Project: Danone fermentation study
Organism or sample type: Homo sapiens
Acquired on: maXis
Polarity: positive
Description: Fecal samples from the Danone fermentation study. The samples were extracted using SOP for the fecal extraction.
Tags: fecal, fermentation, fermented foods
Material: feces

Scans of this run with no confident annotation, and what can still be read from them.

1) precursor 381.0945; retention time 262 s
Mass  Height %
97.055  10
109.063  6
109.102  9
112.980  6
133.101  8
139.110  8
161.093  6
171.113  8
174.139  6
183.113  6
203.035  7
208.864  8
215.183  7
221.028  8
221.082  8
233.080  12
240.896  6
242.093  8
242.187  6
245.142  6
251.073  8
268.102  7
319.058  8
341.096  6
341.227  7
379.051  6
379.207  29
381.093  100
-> Best ion formula, uncertain: C19H18NaO7+.

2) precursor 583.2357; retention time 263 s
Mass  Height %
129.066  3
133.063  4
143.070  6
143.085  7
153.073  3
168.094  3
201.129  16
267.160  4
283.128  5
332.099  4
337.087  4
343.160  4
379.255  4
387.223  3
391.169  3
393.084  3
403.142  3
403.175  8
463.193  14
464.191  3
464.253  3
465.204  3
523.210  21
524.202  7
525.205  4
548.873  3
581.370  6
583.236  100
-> Ion formula C26H40NaO13+; adduct and structure open. This scan alone may not settle the call.

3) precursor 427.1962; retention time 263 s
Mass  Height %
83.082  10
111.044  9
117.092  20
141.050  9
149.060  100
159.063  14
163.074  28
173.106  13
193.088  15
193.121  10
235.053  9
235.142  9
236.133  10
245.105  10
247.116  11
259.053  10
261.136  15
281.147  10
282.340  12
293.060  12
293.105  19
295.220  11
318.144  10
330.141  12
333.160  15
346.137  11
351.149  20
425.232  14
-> Best ion formula, uncertain: C21H31O9+. This ion alone may not settle the call.

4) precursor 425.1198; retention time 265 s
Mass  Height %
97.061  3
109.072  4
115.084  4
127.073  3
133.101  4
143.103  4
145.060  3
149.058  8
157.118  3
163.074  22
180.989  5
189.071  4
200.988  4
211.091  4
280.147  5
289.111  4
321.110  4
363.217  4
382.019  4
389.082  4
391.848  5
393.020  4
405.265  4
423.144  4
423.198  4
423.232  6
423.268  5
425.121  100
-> Best ion formula, uncertain: C21H22NaO8+.

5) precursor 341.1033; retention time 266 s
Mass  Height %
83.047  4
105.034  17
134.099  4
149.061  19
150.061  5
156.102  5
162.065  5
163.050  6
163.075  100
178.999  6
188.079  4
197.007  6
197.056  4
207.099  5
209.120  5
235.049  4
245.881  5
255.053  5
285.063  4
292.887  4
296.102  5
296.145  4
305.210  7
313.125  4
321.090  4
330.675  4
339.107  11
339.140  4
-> Ion formula C19H17O6+; adduct and structure open. This scan alone may not settle the call.
Peak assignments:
- 105.034 C7H5O+
- 163.075 C10H11O2+ (C9H6O4 lost)
- 197.007 C8H5O6+ (C11H12 lost)

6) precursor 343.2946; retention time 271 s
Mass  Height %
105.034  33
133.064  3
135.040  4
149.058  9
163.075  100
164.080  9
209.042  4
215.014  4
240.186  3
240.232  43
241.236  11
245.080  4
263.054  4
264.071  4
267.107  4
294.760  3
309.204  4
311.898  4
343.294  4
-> Best ion formula, uncertain: C19H39N2O3+. This scan alone may not settle the call.
Peak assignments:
- 105.034 C7H5O+
- 163.075 C10H11O2+ (C9H28N2O lost)
- 240.232 C15H30NO+ (C4H9NO2 lost)
- 343.294 C19H39N2O3+ precursor

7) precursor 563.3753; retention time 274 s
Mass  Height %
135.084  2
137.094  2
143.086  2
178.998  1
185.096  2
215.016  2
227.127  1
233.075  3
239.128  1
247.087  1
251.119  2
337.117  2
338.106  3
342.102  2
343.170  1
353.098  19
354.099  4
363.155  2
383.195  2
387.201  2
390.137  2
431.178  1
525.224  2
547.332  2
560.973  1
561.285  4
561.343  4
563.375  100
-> Best ion formula, uncertain: C27H56NaO10+. This ion alone may not settle the call.

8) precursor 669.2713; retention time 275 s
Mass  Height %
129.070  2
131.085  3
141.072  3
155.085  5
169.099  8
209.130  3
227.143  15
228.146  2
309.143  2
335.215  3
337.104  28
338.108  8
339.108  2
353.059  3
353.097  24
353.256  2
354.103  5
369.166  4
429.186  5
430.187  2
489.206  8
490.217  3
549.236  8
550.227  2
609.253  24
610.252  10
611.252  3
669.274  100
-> Best ion formula, uncertain: C30H46NaO15+. This scan alone may not settle the call.
Peak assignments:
- 129.070 C10H9+
- 131.085 C10H11+
- 155.085 C12H11+
- 227.143 C16H19O+
- 354.103 C27H14O+•
- 369.166 C20H26NaO5+
- 429.186 C22H30NaO7+
- 490.217 C24H35NaO9+•
- 669.274 C30H46NaO15+ precursor

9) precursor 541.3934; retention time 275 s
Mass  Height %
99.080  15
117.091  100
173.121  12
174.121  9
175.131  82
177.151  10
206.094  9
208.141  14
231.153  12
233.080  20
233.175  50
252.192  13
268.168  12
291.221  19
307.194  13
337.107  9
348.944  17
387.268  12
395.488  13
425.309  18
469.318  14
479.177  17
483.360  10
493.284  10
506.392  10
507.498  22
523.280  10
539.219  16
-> [M+H]+ of C27H56O10, probably PPG (9), CC(O)COC(C)COC(C)COC(C)COC(C)COC(C)COC(C)COC(C)COC(C)CO. Some main peaks are unassigned, so the spectrum may be mixed.

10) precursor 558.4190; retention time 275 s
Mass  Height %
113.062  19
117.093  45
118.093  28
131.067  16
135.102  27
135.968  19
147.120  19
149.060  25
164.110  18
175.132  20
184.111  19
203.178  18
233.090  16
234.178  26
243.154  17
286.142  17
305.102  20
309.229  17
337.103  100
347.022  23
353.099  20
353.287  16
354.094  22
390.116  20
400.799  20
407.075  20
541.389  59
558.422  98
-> Ion formula C27H60NO10+; adduct and structure open. This scan alone may not settle the call. Some main peaks are unassigned, so the spectrum may be mixed.

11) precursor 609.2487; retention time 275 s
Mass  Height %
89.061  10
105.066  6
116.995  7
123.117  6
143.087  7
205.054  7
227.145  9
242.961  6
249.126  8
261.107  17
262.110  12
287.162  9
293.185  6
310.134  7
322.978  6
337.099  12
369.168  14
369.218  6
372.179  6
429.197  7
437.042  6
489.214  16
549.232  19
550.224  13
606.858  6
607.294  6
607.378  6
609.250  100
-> Best ion formula, uncertain: C28H42NaO13+. This scan alone may not settle the call.

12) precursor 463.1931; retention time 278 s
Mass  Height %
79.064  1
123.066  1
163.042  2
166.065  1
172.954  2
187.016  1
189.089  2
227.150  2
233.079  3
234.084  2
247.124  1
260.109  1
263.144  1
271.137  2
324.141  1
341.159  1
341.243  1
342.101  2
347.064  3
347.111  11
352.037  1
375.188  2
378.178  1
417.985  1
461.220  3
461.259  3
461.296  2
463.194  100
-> No formula scored well. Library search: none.

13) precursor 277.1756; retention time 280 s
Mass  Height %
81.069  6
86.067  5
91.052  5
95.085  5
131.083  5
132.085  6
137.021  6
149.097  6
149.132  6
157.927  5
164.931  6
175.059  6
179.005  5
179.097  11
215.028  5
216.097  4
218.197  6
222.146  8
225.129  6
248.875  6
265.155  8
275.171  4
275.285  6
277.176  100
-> Best ion formula, uncertain: C15H26NaO3+. This scan alone may not settle the call.

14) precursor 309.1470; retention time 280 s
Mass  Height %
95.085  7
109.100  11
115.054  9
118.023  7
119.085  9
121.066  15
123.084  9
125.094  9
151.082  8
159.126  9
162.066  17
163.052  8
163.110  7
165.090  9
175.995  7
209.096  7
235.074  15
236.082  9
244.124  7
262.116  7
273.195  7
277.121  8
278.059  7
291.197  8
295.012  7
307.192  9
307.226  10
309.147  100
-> Best ion formula, uncertain: C20H21O3+. This scan alone may not settle the call.

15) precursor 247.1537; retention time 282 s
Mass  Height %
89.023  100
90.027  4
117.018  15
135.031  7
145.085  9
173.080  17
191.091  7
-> [M+H]+ of C12H22O5, probably dibutyl (s)-malate, CCCCOC(=O)CC(O)C(=O)OCCCC.
Chance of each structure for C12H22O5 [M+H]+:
- dibutyl (s)-malate, CCCCOC(=O)CC(O)C(=O)OCCCC (74%)
- something else (26%)
Peak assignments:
- 89.023 C3H5O3+ (C9H18O2 lost)
- 117.018 C4H5O4+ (C8H18O lost)
- 145.085 C7H13O3+ (C5H10O2 lost)
- 173.080 C8H13O4+ (C4H10O lost)
- 191.091 C8H15O5+ (C4H8 lost)

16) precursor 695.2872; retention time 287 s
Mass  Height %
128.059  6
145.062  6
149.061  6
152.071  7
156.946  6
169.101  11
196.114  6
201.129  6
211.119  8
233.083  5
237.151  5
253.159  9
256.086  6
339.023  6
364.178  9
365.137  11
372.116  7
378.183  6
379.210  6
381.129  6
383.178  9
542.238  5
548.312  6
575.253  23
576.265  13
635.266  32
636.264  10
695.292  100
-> Best ion formula, uncertain: C32H48NaO15+. This scan alone may not settle the call.

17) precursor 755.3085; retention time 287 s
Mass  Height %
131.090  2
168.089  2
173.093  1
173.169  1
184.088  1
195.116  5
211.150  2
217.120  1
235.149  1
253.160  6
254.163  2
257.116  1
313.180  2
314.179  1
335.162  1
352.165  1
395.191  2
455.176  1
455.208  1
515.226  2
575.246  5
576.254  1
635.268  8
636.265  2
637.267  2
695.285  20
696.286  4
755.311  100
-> Best ion formula, uncertain: C34H52NaO17+.
Peak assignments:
- 173.093 C10H14NaO+
- 195.116 C15H15+
- 217.120 C12H18NaO2+
- 235.149 C18H19+
- 257.116 C16H17O3+
- 313.180 C20H25O3+
- 395.191 C17H31O10+
- 455.176 C18H31O13+
- 455.208 C17H36NaO12+
- 515.226 C26H36NaO9+
- 575.246 C28H40NaO11+ (C6H12O6 lost)
- 636.265 C28H44O16+•
- 695.285 C32H48NaO15+ (C2H4O2 lost)
- 755.311 C34H52NaO17+ precursor

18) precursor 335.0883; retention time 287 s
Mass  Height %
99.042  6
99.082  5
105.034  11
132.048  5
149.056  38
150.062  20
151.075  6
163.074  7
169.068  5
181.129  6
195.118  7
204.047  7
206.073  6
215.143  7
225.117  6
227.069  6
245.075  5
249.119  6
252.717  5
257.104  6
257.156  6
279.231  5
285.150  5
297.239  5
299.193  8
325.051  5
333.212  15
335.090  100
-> Ion formula C18H16NaO5+; adduct and structure open. This ion alone may not settle the call.

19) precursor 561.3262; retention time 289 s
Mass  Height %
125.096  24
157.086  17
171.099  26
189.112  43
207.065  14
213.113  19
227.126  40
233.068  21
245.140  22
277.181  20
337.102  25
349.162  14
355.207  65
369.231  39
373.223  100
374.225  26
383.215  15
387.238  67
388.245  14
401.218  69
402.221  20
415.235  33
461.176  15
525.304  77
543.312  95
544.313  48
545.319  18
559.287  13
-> Best ion formula, uncertain: C28H49O11+. This scan alone may not settle the call.
